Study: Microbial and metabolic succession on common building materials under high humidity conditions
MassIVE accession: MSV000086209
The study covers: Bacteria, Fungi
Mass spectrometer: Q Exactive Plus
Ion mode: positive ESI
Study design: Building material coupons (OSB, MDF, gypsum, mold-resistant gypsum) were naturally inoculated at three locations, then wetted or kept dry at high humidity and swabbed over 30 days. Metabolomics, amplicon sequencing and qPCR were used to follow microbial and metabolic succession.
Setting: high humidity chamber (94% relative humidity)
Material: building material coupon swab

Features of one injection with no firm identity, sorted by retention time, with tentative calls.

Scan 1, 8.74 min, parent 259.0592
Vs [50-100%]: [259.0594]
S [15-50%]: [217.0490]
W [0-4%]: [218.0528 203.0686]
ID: Tentative composition C14H11O5+. The call may need more than this one scan.
Candidates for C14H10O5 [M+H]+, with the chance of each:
- Cc1cc2cc(O)cc(O)c2c2oc(O)cc(=O)c12: 0.15
- something else: 0.85
Peak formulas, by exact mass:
- m/z 259.0594 precursor
- m/z 217.0490 C12H9O4+ (loss of C2H2O)

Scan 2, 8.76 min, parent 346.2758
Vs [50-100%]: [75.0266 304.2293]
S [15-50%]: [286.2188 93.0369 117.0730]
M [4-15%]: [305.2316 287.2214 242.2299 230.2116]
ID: Neutral losses: C3H6 to 304.2293. Tentative formulas, best first: C19H40NO2S+ (score 0.11, explains 81%).

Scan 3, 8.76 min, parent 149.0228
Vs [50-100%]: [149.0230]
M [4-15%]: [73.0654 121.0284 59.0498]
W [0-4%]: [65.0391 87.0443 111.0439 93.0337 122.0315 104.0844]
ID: Composition C8H5O3+; not identified further.

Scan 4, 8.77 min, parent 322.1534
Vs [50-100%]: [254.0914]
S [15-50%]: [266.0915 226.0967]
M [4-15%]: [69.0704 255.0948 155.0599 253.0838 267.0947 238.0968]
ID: Tentatively C=CC(C)(C)c1[nH]c2ccccc2c1C=c1nc(O)c(=C)[nH]c1=O (C19H19N3O2, [M+H]+).
Candidates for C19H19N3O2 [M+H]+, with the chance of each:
- C=CC(C)(C)c1[nH]c2ccccc2c1C=c1nc(O)c(=C)[nH]c1=O: 0.70
- something else: 0.30
Peak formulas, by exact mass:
- m/z 266.0915 C15H12N3O2+ (loss of C4H8)
- m/z 254.0914 C14H12N3O2+ (loss of C5H8)
- m/z 238.0968 C14H12N3O+ (loss of C5H8O)
- m/z 226.0967 C13H12N3O+ (loss of C6H8O)
- m/z 155.0599 C10H7N2+
- m/z 69.0704 C5H9+

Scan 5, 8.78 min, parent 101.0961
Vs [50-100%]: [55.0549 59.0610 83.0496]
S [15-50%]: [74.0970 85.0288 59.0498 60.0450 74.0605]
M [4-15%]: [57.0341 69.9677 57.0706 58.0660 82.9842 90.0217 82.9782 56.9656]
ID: C6H13O+; most likely C6H12O as [M+H]+. No structure assigned.

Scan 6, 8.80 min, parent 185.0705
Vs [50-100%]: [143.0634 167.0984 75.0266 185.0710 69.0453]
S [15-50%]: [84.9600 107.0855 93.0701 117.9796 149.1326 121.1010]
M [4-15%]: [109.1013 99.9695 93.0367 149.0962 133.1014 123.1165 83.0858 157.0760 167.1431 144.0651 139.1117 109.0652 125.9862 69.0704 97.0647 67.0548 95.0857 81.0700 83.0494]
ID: Small ions: 157.0760 C10H9N2+, 121.1010 C9H13+, 109.0652 C7H9O+, 107.0855 C8H11+, 93.0701 C7H9+, 69.0704 C5H9+, 69.0453 C3H5N2+, 67.0548 C5H7+.

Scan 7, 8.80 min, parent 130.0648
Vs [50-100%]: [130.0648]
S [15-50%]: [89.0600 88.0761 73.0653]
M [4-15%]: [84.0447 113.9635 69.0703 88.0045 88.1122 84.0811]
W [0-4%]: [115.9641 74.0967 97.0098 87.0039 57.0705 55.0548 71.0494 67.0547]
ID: Tentative composition C9H8N+. Possibly formed in the source.

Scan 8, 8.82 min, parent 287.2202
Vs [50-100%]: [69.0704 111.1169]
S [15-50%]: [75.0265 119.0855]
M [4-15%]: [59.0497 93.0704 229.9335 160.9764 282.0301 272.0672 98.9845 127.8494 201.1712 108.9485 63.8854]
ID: C16H31O4+; most likely C16H30O4 as [M+H]+. No structure assigned. A better scan would help confirm this.
Candidates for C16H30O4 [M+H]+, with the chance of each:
- 2,2,4-Trimethyl-1,3-pentadienol diisobutyrate, CC(C)C(=O)OCC(C)(C)C(OC(=O)C(C)C)C(C)C: 0.25
- something else: 0.75
Peak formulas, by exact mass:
- m/z 119.0855 C9H11+
- m/z 111.1169 C8H15+
- m/z 93.0704 C7H9+
- m/z 69.0704 C5H9+
- m/z 59.0497 C3H7O+

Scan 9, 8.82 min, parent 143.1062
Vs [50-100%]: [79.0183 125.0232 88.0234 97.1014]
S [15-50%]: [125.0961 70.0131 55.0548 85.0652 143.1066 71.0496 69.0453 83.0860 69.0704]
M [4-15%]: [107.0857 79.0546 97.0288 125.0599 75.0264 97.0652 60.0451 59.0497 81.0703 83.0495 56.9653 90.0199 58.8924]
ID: C8H15O2+; most likely C8H14O2 as [M+H]+. No structure assigned.

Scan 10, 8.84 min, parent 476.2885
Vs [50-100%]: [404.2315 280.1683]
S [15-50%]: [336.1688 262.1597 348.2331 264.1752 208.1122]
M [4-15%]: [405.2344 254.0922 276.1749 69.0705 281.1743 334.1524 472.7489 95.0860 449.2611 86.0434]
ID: C29H38N3O3+; most likely C29H37N3O3 as [M+H]+. No structure assigned.
Peak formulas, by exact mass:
- m/z 404.2315 C25H30N3O2+ (loss of C4H8O)
- m/z 348.2331 C24H30NO+
- m/z 280.1683 C19H22NO+
- m/z 276.1749 C20H22N+
- m/z 264.1752 C19H22N+
- m/z 262.1597 C19H20N+
- m/z 254.0922 C14H12N3O2+
- m/z 208.1122 C15H14N+
- m/z 95.0860 C7H11+
- m/z 69.0705 C5H9+

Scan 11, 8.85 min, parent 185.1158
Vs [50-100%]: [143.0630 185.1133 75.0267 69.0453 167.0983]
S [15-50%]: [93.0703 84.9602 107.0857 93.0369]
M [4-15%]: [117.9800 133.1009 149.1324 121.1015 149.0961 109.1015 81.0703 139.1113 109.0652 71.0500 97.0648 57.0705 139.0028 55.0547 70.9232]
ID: Small ions: 133.1009 C10H13+, 121.1015 C9H13+, 109.1015 C8H13+, 109.0652 C7H9O+, 107.0857 C8H11+, 97.0648 C6H9O+, 93.0703 C7H9+, 81.0703 C6H9+, 57.0705 C4H9+.

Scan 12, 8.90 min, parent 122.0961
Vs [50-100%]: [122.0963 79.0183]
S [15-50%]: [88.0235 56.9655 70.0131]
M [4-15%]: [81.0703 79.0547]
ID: Composition C8H12N+; not identified further. A better scan would help confirm this. Much of the strong signal is not assigned to this ion.

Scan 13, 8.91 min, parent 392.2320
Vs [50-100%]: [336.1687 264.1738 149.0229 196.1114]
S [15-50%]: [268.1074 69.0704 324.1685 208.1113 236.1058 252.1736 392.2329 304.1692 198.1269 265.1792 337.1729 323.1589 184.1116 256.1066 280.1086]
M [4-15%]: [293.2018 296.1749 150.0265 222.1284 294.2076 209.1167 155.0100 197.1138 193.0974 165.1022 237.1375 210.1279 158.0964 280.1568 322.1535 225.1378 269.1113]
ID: C24H30N3O2+; most likely C24H29N3O2 as [M+H]+. No structure assigned.
Candidates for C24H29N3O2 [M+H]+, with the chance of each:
- Neoechinulin D, C=CC(C)(C)c1[nH]c2cc(CC=C(C)C)ccc2c1C=C1N=C(O)C(C)N=C1O: 0.07
- isoechinulin A, C=CC(C)(C)c1[nH]c2ccc(CC=C(C)C)cc2c1C=C1NC(=O)C(C)NC1=O: 0.06
- variecolorin G, C=CC(C)(C)c1[nH]c2c(CC=C(C)C)cccc2c1C=C1N=C(O)C(C)N=C1O: 0.03
- something else: 0.84
Peak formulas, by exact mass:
- m/z 392.2329 precursor
- m/z 322.1535 C19H20N3O2+ (loss of C5H10)
- m/z 304.1692 C21H22NO+ (loss of C3H8N2O)
- m/z 296.1749 C18H22N3O+ (loss of C6H8O)
- m/z 293.2018 C20H25N2+ (loss of C4H5NO2)
- m/z 280.1086 C16H14N3O2+
- m/z 268.1074 C15H14N3O2+
- m/z 264.1738 C19H22N+
- m/z 252.1736 C18H22N+
- m/z 237.1375 C16H17N2+
- m/z 236.1058 C16H14NO+
- m/z 225.1378 C15H17N2+
- m/z 222.1284 C16H16N+
- m/z 210.1279 C15H16N+
- m/z 208.1113 C15H14N+
- m/z 198.1269 C14H16N+
- m/z 196.1114 C14H14N+
- m/z 193.0974 C10H13N2O2+
- m/z 184.1116 C13H14N+
- m/z 165.1022 C9H13N2O+
- m/z 158.0964 C11H12N+
- m/z 69.0704 C5H9+

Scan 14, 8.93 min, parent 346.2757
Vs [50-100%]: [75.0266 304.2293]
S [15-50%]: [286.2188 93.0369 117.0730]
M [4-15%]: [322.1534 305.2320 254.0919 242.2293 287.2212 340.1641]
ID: Neutral losses: C3H6 to 304.2293. Tentative formulas, best first: C19H40NO2S+ (score 0.24, explains 64%).

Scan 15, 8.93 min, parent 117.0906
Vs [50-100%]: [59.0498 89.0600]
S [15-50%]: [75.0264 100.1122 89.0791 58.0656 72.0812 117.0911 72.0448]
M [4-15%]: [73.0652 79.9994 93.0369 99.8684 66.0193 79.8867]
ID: Tentative composition C6H13O2+. Much of the strong signal is not assigned to this ion.

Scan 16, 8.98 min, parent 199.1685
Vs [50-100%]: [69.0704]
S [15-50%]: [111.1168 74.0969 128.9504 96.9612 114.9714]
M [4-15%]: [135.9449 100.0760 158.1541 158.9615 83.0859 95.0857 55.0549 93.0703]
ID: C12H23O2+; most likely C12H22O2 as [M+H]+. No structure assigned.
Peak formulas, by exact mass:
- m/z 111.1168 C8H15+ (loss of C4H8O2)
- m/z 95.0857 C7H11+
- m/z 93.0703 C7H9+
- m/z 83.0859 C6H11+
- m/z 69.0704 C5H9+
- m/z 55.0549 C4H7+
